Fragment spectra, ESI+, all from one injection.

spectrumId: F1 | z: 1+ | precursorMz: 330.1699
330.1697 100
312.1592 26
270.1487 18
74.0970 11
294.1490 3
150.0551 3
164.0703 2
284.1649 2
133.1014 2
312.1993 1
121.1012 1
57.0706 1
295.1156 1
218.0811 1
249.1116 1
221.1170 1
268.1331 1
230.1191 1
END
Neutral losses: H2O to 312.1592, 2 H2O to 294.1490, C2H4O2 to 270.1487. Fragment formulas: 294.1490 C19H20NO2+, 284.1649 C18H22NO2+, 164.0703 C9H10NO2+, 150.0551 C8H8NO2+, 133.1014 C10H13+, 74.0970 C4H12N+. Composition C19H24NO4+; not identified further. Retention time: 3.1 min.

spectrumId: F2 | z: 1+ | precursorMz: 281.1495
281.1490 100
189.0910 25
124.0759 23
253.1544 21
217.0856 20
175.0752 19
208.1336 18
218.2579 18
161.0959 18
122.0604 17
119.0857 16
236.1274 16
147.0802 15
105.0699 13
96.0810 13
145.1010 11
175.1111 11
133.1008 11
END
Neutral losses: CO to 253.1544. Main product ions: 217.0856 C13H13O3+, 189.0910 C12H13O2+, 175.0752 C11H11O2+, 124.0759 C7H10NO+. Tentative composition C14H21N2O4+. Estimated probability 0.79. Retention time: 3.1 min.

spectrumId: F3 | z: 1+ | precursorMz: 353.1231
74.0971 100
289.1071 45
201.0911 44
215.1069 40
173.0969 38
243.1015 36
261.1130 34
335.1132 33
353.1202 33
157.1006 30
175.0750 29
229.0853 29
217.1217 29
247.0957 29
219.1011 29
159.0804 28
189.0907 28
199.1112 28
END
Neutral losses: H2O to 335.1132, CH2O2 + H2O to 289.1071. Peaks explained: 289.1071 C16H17O5+, 215.1069 C14H15O2+, 201.0911 C13H13O2+. C17H21O8+; most likely C17H20O8 as [M+H]+. No structure assigned. Estimated probability 0.86. Retention time: 3.4 min.

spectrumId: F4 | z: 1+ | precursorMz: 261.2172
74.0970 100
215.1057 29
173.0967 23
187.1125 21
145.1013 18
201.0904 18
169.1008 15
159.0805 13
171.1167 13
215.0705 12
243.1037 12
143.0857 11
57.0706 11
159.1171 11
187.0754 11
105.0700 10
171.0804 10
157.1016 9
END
Fragments with one fitting formula: 74.0970 C4H12N+. Retention time: 3.3 min.

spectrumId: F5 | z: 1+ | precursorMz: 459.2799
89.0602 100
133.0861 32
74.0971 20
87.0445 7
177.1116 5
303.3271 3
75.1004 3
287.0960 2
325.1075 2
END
Assigned ions: 133.0861 C6H13O3+, 89.0602 C4H9O2+. [M+H]+ of C20H42O11, probably decaethylene glycol, OCCOCCOCCOCCOCCOCCOCCOCCOCCOCCO. Likely class: Organooxygen compounds. Estimated probability 0.89. Retention time: 3.3 min.
Ranked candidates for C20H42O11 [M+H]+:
decaethylene glycol, OCCOCCOCCOCCOCCOCCOCCOCCOCCOCCO, p=0.89
something else, p=0.11

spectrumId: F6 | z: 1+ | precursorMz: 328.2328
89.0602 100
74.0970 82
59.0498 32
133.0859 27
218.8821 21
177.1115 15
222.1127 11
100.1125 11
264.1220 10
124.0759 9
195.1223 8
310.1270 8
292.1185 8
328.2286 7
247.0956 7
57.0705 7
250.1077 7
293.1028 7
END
Tentative composition C14H34NO7+. The call may need more than this one scan. Estimated probability 0.67. Retention time: 3.2 min.

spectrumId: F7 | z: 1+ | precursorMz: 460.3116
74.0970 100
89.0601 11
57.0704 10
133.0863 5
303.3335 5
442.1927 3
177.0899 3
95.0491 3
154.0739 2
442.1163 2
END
Fragments with one fitting formula: 133.0863 C6H13O3+, 89.0601 C4H9O2+, 74.0970 C4H12N+, 57.0704 C4H9+. Retention time: 3.1 min.

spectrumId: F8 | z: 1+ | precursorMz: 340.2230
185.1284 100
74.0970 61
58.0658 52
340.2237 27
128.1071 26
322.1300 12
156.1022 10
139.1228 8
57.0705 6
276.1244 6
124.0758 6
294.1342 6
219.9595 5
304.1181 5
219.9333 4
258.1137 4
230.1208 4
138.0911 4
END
Assigned ions: 185.1284 C9H17N2O2+, 156.1022 C8H14NO2+, 139.1228 C8H15N2+, 128.1071 C7H14NO+, 74.0970 C4H12N+, 58.0658 C3H8N+. Tentative composition C17H30N3O4+. Estimated probability 0.60. Retention time: 3.2 min.

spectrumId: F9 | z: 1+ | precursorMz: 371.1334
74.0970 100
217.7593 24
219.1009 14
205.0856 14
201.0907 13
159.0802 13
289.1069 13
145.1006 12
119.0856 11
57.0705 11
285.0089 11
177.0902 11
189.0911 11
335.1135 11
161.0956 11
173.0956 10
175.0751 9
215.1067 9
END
Neutral losses: 2 H2O to 335.1135. Composition C17H23O9+; not identified further. A better scan would help confirm this. Retention time: 3.1 min.

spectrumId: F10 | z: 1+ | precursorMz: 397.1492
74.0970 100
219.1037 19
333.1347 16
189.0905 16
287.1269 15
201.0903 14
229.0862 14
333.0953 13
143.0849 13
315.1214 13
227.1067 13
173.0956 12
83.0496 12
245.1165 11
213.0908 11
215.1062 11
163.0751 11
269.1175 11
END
Neutral losses: CH2O2 + H2O to 333.1347. Composition C19H25O9+; not identified further. A better scan would help confirm this. Retention time: 3.2 min.

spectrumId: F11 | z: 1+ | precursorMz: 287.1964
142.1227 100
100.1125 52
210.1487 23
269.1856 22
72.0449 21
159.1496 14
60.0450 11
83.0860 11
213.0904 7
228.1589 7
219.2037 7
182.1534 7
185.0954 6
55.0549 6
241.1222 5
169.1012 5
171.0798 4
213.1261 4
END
Neutral losses: H2O to 269.1856. Fragments: 142.1227 C8H16NO+, 100.1125 C6H14N+. C14H27N2O4+; most likely C14H26N2O4 as [M+H]+. No structure assigned. Likely class: Fatty Acyls. Estimated probability 0.82. Retention time: 3.2 min.
Ranked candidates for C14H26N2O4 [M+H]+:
CC(=O)NCCCCCCNC(=O)CCCCC(=O)O (in silico), p=0.20
something else, p=0.80

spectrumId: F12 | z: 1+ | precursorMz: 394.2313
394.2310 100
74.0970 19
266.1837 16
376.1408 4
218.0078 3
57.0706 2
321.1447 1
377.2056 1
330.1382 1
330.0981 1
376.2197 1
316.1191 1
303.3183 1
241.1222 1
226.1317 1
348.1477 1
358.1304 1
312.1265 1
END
Fragments: 377.2056 C18H30N2NaO5+, 74.0970 C4H12N+, 57.0706 C4H9+. Tentative composition C18H33N3NaO5+. Estimated probability 0.53. Retention time: 3.3 min.

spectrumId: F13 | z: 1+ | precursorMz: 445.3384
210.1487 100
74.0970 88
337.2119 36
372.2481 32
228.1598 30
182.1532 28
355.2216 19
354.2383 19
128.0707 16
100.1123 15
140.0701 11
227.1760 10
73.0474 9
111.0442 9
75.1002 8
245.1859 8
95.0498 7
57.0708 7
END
Fragments with one fitting formula: 128.0707 C6H10NO2+, 111.0442 C6H7O2+, 100.1123 C6H14N+, 95.0498 C6H7O+, 74.0970 C4H12N+. Retention time: 3.3 min.

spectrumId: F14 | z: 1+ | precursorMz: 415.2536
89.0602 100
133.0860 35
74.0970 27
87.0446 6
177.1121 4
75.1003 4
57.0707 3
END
Fragments: 133.0860 C6H13O3+, 89.0602 C4H9O2+, 87.0446 C4H7O2+. [M+H]+ of C18H38O10, probably Nonaethylene glycol, OCCOCCOCCOCCOCCOCCOCCOCCOCCO. Likely class: Organooxygen compounds. Estimated probability 0.89. Retention time: 3.1 min.
Ranked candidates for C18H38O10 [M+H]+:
Nonaethylene glycol, OCCOCCOCCOCCOCCOCCOCCOCCOCCO, p=0.89
something else, p=0.11

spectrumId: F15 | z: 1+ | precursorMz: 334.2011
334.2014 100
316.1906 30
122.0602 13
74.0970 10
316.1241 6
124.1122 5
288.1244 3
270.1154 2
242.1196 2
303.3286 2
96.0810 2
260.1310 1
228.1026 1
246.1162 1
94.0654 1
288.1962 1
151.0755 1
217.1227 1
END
Neutral losses: H2O to 316.1906. Main product ions: 124.1122 C8H14N+, 122.0602 C7H8NO+, 74.0970 C4H12N+. C19H28NO4+; most likely C19H27NO4 as [M+H]+. No structure assigned. Retention time: 3.1 min.

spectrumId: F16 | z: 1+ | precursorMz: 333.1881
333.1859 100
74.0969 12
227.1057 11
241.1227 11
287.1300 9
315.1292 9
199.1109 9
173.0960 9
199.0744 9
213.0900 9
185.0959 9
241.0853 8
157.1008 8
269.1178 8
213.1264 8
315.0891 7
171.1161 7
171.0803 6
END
Likely calcium adduct ion: CaC14H33N2O2S+. Estimated probability 0.63. Retention time: 3.3 min.

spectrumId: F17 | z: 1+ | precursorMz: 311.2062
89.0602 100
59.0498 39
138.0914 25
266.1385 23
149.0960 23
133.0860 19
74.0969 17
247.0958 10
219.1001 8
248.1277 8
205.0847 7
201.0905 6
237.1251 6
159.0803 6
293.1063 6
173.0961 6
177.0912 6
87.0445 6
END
Fragments with one fitting formula: 138.0914 C8H12NO+, 133.0860 C6H13O3+, 89.0602 C4H9O2+, 87.0445 C4H7O2+, 74.0969 C4H12N+. Possible markers: 133.0860 (polyethylene glycol unit), 89.0602 (polyethylene glycol unit). Retention time: 3.2 min.

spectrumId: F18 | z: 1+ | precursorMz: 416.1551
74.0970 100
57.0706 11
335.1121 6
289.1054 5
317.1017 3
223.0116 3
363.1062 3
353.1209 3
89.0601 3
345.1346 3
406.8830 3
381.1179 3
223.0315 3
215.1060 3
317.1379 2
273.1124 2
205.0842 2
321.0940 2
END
Tentative composition C18H26NO10+. This ion alone may not settle the call. Estimated probability 0.87. Retention time: 3.3 min.

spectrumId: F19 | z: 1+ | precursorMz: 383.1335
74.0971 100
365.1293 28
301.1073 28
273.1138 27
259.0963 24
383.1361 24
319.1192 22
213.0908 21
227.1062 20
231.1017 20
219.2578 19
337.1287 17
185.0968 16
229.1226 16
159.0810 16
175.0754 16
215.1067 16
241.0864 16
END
Neutral losses: CH2O2 to 337.1287, CH2O2 + H2O to 319.1192. Fragments: 301.1073 C17H17O5+, 273.1138 C16H17O4+. C18H23O9+; most likely C18H22O9 as [M+H]+. No structure assigned. Estimated probability 0.93. Retention time: 3.1 min.

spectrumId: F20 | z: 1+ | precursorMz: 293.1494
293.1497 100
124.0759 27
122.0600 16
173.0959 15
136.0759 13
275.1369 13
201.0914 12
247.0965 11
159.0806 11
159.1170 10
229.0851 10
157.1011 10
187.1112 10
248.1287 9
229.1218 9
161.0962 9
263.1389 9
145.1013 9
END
Neutral losses: CH2O to 263.1389, CH3NO to 248.1287. Tentative composition C15H21N2O4+. A better scan would help confirm this. Estimated probability 0.82. Retention time: 3.2 min.

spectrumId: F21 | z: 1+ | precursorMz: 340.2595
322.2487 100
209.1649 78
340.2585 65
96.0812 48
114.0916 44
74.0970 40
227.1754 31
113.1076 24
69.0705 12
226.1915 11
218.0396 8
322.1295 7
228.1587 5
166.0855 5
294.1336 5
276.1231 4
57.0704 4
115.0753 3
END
Neutral losses: H2O to 322.2487. Peaks explained: 209.1649 C12H21N2O+, 114.0916 C6H12NO+, 96.0812 C6H10N+, 74.0970 C4H12N+. Composition C18H34N3O3+; not identified further. Likely class: Lactams. Estimated probability 0.99. Retention time: 3.1 min.

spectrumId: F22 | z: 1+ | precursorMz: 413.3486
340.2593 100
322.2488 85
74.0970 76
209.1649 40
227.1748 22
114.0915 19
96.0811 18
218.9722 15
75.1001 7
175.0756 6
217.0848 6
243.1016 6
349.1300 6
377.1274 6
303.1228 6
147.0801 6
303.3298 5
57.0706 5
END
Fragments with one fitting formula: 114.0915 C6H12NO+, 96.0811 C6H10N+, 74.0970 C4H12N+. Retention time: 3.1 min.

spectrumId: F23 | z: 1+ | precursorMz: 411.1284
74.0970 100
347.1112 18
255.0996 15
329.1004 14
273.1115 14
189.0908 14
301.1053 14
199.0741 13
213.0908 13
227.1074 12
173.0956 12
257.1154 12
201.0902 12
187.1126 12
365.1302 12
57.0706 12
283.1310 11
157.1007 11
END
Composition C19H23O10+; not identified further. A better scan would help confirm this. Retention time: 3.2 min.

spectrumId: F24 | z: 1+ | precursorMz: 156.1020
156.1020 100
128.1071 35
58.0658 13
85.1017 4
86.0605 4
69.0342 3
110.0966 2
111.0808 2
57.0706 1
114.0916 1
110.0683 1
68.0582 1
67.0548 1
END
Neutral losses: CO to 128.1071. Fragments: 128.1071 C7H14NO+, 86.0605 C4H8NO+, 85.1017 C6H13+, 58.0658 C3H8N+. C8H14NO2+; most likely C8H13NO2 as [M+H]+. No structure assigned. Estimated probability 0.89. Retention time: 3.3 min.
Ranked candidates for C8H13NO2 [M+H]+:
3,3,4,4-tetramethylpyrrolidine-2,5-dione, CC1(C)C(=O)NC(=O)C1(C)C, p=0.12
3-methyl-4-propan-2-ylpyrrolidine-2,5-dione, CC(C)C1C(=O)NC(=O)C1C, p=0.03
something else, p=0.85

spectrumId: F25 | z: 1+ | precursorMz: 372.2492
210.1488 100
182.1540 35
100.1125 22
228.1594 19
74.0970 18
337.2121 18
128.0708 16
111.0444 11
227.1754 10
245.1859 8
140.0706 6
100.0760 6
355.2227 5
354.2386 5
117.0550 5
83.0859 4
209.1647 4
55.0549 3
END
Neutral losses: H2O + NH3 to 337.2121. C18H34N3O5+; most likely C18H33N3O5 as [M+H]+. No structure assigned. Estimated probability 0.76. Retention time: 3.3 min.

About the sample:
Source given for the study: environmental samples
Mass spectrometer: Q Exactive
Study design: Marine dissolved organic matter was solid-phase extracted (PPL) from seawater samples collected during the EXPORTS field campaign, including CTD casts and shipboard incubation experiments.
Setting: CTD cast seawater
Method: LC-MS/MS positive mode, Q Exactive
Material: seawater dissolved organic matter (PPL extract)
Study: LC-MS/MS based (pos mode) non-targeted Metabolomics from PPL solid-extracted DOM from EXPORTS ReRun
Keywords: dom, EXPORTS, Marine Metabolomics
